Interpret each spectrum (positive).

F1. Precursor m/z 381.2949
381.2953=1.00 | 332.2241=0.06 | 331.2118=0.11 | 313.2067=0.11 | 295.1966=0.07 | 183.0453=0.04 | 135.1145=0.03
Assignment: Ion formula C21H42NaO4+; adduct and structure open. This ion alone may not settle the call. tR 690 s.

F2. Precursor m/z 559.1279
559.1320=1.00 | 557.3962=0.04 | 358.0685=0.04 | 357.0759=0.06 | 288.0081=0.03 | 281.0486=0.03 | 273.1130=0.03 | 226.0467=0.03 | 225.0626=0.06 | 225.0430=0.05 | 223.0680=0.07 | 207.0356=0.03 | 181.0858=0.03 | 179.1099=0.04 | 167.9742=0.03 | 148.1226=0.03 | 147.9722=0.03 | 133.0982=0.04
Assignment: Likely siloxane background ion. A better scan would help confirm this. Estimated probability 0.93. tR 729 s.

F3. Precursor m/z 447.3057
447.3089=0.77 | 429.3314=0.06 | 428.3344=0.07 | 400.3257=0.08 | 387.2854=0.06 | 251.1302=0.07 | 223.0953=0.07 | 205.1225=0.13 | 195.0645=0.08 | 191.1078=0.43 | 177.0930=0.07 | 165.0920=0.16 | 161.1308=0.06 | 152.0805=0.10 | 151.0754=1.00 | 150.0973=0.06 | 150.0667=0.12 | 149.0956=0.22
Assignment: Tentative composition C25H44NaO5+. This ion alone may not settle the call. Estimated probability 0.70. tR 716 s.
Assigned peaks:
- 149.0956 C10H13O+
- 150.0667 C9H10O2+•
- 151.0754 C9H11O2+
- 195.0645 C10H11O4+
- 205.1225 C13H17O2+
- 387.2854 C23H40NaO3+ (loss of C2H4O2)
- 447.3089 precursor

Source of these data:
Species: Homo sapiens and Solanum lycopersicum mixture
Mass spectrometer: maXis
This injection: extract: 70/30 methanol/water, SPE Oasis HLB; material: mixture of human serum (NIST SRM 1950), human fecal extracts and tomato seedling extract; serum percent: 40
Project: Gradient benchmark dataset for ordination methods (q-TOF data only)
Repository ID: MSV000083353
